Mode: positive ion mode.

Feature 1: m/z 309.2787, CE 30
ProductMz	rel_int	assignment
69.0698	406	C5H9+
95.0856	444	C7H11+
109.1012	743	C8H13+
111.0801	344	C7H11O+
123.1170	1000	C9H15+
149.1323	646	C11H17+
167.1438	443
197.1901	862	C13H25O+
221.1914	346
309.2800	860	C20H37O2+ (precursor)
Ion formula probably C20H37O2+. Eluted at 3.0 min.
Structure candidates for C20H36O2 [M+H]+, most likely first: CC1CCC2C(C)(C)CCCC2(C)C1CCC(C)(O)C1CO1 17%; peregrinol, CC(=CCO)CCC1(O)C(C)CCC2C(C)(C)CCCC21C 9%; other 74%

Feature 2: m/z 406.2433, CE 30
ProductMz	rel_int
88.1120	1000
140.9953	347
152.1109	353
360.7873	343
Composition C19H36NO8+; not identified further. A better scan would help confirm this. Much of the strong signal is not assigned to this ion. Eluted at 3.0 min.

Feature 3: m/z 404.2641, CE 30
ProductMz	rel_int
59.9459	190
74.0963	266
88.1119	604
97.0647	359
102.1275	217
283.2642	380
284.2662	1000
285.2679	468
Ion formula probably C20H38NO7+. A better scan would help confirm this. Eluted at 3.0 min.

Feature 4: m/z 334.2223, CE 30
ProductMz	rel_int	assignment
55.0396	241
69.0696	304	C5H9+
95.0849	277	C7H11+
97.0649	1000	C6H9O+
99.0432	323	C5H7O2+
101.0597	479	C5H9O2+
113.0598	435	C6H9O2+
115.0759	304	C6H11O2+
242.8306	218
283.2577	242
Ion formula probably C16H32NO6+. The spectrum may be mixed. Eluted at 3.0 min.

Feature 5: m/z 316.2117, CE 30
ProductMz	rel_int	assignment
62.0636	382
102.0909	674	C5H12NO+
111.0437	775	C6H7O2+
123.0802	416	C8H11O+
123.1163	465	C9H15+
216.1229	435	C10H18NO4+
316.2111	1000	C16H30NO5+ (precursor)
Ion formula probably C16H30NO5+. The spectrum may be mixed. Eluted at 3.0 min.
Structure candidates for C16H29NO5 [M+H]+, most likely first: COC(=O)CCC(=O)OCCN1C(C)(C)CC(O)CC1(C)C 43%; other 57%

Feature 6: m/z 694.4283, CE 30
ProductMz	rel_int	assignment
184.0732	1000	C5H15NO4P+
Ion formula probably C34H65NO11P+. This ion alone may not settle the call. Eluted at 3.0 min.

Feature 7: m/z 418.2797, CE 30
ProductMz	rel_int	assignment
74.0963	582	C4H12N+
88.1121	1000	C5H14N+
102.1273	406	C6H16N+
144.0026	316
169.2207	322
251.0437	298
307.1091	322
Ion formula probably C21H40NO7+. A better scan would help confirm this. The spectrum may be mixed. Eluted at 3.0 min.

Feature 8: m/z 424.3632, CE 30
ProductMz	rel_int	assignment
71.0857	651	C5H11+
85.1010	567	C6H13+
89.0593	1000
146.1826	449
189.9619	455
201.2376	461
264.2257	489
Tentatively Laureth-5, CCCCCCCCCCCCOCCOCCOCCOCCOCCO or a related isomer (C22H46O6, [M+NH4]+). The spectrum may be mixed. Eluted at 3.0 min.
Structure candidates for C22H46O6 [M+NH4]+, most likely first: Laureth-5, CCCCCCCCCCCCOCCOCCOCCOCCOCCO 51%; other 49%

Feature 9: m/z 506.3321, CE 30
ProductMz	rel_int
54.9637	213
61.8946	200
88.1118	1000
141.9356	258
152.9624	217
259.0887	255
Low-mass fragments fit 88.1118 C5H14N+. Candidate ion formulas, none certain: C25H48NO9+ 0.29. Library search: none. The spectrum may be mixed. Eluted at 3.0 min.

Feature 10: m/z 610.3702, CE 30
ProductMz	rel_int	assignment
70.0622	107
172.1282	127
173.9895	117
184.0734	1000	C5H15NO4P+
330.2740	144
386.7800	144
Tentatively the lipid PC 21:1;O2 (C29H56NO10P, [M+H]+). A better scan would help confirm this. The spectrum may be mixed. Eluted at 3.0 min.

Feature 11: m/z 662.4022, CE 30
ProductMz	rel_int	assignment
184.0731	1000	C5H15NO4P+
Ion C33H61NO10P+, likely [M+H]+ of C33H60NO10P; structure open. Eluted at 3.0 min.

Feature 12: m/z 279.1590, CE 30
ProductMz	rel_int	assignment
149.0231	1000	C8H5O3+
Ion C16H23O4+, likely [M+H]+ of C16H22O4; structure open. Eluted at 3.0 min.
Structure candidates for C16H22O4 [M+H]+, most likely first: Dibutyl phthalate, CCCCOC(=O)c1ccccc1C(=O)OCCCC 30%; Diisobutyl phthalate, CC(C)COC(=O)c1ccccc1C(=O)OCC(C)C 9%; other 61%

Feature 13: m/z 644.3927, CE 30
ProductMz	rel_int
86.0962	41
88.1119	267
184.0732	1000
Low-mass fragments fit 88.1119 C5H14N+. Candidate ion formulas, none certain: C33H59NO9P+ 0.34. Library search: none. Eluted at 3.0 min.

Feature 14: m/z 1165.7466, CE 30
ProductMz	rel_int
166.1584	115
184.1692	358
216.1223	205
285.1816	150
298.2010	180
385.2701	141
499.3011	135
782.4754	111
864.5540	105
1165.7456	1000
Low-mass fragments fit 166.1584 C11H20N+. No formula scored well. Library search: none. Eluted at 3.0 min.

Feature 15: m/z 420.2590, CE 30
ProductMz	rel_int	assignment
80.9648	606
88.1124	588	C5H14N+
99.0440	1000	C5H7O2+
364.1771	661
Ion formula probably C20H38NO8+. A better scan would help confirm this. Eluted at 3.0 min.

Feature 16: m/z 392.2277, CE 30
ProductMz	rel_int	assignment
88.1120	933	C5H14N+
97.0646	1000	C6H9O+
113.0597	652	C6H9O2+
149.0233	745	C8H5O3+
367.9416	393
Ion formula probably C18H34NO8+. A better scan would help confirm this. The spectrum may be mixed. Eluted at 3.0 min.

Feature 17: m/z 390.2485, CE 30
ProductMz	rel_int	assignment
55.9548	527
61.0756	440
88.1121	1000	C5H14N+
97.0648	505	C6H9O+
169.0864	726	C9H13O3+
228.9599	455
Ion formula probably C19H36NO7+. A better scan would help confirm this. Eluted at 3.0 min.

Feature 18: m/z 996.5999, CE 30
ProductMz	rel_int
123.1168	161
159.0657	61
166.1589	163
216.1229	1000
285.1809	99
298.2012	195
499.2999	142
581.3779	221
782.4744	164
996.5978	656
Low-mass fragments fit 166.1589 C11H20N+, 123.1168 C9H15+. No formula scored well. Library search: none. Eluted at 3.0 min.

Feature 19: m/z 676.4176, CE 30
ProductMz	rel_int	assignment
184.0732	1000	C5H15NO4P+
676.4220	56	C34H63NO10P+ (precursor)
Probably PC 26:3;O2, C34H62NO10P, as [M+H]+. Eluted at 3.0 min.

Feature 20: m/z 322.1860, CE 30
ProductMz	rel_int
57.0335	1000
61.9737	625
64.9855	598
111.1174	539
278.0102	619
Ion formula probably C14H28NO7+. A better scan would help confirm this. Eluted at 3.0 min.

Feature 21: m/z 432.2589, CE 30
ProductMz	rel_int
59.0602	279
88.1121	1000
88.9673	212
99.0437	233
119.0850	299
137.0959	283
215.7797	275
Low-mass fragments fit 137.0959 C9H13O+, 119.0850 C9H11+, 99.0437 C5H7O2+, 88.1121 C5H14N+, 59.0602 C2H7N2+. No formula scored well. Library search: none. The spectrum may be mixed. Eluted at 3.0 min.

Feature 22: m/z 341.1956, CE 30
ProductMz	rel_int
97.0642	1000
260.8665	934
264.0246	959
Ion formula probably C18H29O6+. A better scan would help confirm this. The spectrum may be mixed. Eluted at 3.0 min.

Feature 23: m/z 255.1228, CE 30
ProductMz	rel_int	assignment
97.0646	457	C6H9O+
111.0442	1000	C6H7O2+
115.0464	477
123.0807	665	C8H11O+
167.1064	675	C10H15O2+ loss of C3H4O3
191.1792	705
237.1846	554
Composition C13H19O5+; not identified further. A better scan would help confirm this. The spectrum may be mixed. Eluted at 3.0 min.

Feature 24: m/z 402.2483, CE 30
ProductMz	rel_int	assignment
88.1121	79	C5H14N+
102.1278	80	C6H16N+
283.2632	1000	C18H35O2+
283.3021	63
Ion formula probably C20H36NO7+. This ion alone may not settle the call. The spectrum may be mixed. Eluted at 3.1 min.

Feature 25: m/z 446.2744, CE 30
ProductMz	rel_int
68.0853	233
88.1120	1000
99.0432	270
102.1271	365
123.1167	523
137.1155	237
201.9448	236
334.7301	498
Low-mass fragments fit 123.1167 C9H15+, 102.1271 C6H16N+, 88.1120 C5H14N+. No formula scored well. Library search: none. The spectrum may be mixed. Eluted at 3.1 min.

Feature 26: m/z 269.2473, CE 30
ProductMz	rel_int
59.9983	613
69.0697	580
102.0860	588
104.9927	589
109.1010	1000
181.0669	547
Ion formula probably C17H33O2+. The spectrum may be mixed. Eluted at 3.1 min.

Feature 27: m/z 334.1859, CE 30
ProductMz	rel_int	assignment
97.0647	1000	C6H9O+
101.0595	618	C5H9O2+
113.0595	488	C6H9O2+
115.0752	386	C6H11O2+
123.0808	268	C8H11O+
131.0708	256	C6H11O3+
146.8692	226
169.0869	312
Ion C15H28NO7+, likely [M+NH4]+ of C15H24O7; structure open. Eluted at 3.1 min.

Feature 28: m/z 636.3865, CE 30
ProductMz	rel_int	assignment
184.0732	1000	C5H15NO4P+
636.3947	53
Ion formula probably C31H59NO10P+. Eluted at 3.1 min.

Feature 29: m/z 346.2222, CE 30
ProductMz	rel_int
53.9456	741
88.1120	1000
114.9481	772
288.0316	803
Ion formula probably C17H32NO6+. A better scan would help confirm this. Much of the strong signal is not assigned to this ion. Eluted at 3.1 min.

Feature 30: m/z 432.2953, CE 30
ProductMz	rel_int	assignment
52.9742	191
77.9059	213
88.1121	1000	C5H14N+
109.1012	200	C8H13+
119.0851	461	C9H11+
135.0821	247
229.2395	206
302.1648	210
334.1084	208
342.2105	213
Ion formula probably C22H42NO7+. A better scan would help confirm this. The spectrum may be mixed. Eluted at 3.1 min.

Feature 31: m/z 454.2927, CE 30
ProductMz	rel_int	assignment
88.1118	133	C5H14N+
95.0851	96	C7H11+
282.2798	120
313.2741	1000	C19H37O3+
Probably LPE 16:0, C21H44NO7P, as [M+H]+. Eluted at 3.1 min.

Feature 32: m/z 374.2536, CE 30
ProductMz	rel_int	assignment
68.0931	504
88.1120	1000	C5H14N+
123.0805	659	C8H11O+
169.0849	479	C9H13O3+
238.8694	481
Ion formula probably C19H36NO6+. A better scan would help confirm this. The spectrum may be mixed. Eluted at 3.1 min.

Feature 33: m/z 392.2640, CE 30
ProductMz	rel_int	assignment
88.1120	417	C5H14N+
97.0647	831	C6H9O+
113.0596	498	C6H9O2+
149.0236	1000	C8H5O3+
150.0269	352
165.7918	317
283.7780	337
389.3521	349
Ion formula probably C19H38NO7+. The spectrum may be mixed. Eluted at 3.1 min.

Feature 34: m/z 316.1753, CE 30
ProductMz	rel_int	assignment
56.8966	613
70.9582	546
81.0695	626	C6H9+
88.1119	758	C5H14N+
102.0916	918	C5H12NO+
111.0440	1000	C6H7O2+
123.1171	549	C9H15+
216.1235	694	C10H18NO4+
221.1173	768	C13H17O3+ loss of C2H9NO3
Ion formula probably C15H26NO6+. The spectrum may be mixed. Eluted at 3.1 min.

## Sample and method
Source: Caenorhabditis elegans
MS platform: Thermo Orbitrap ID-X Tribrid
This injection: genotype: osm-8(dr170) mutant; method: positive mode lipidomics, C18; medium: NGM plates with OP50, 51 mM NaCl; time: day 1 adult; material: whole worms (day 1 adults); sample source: C.Elegans tissue
Study: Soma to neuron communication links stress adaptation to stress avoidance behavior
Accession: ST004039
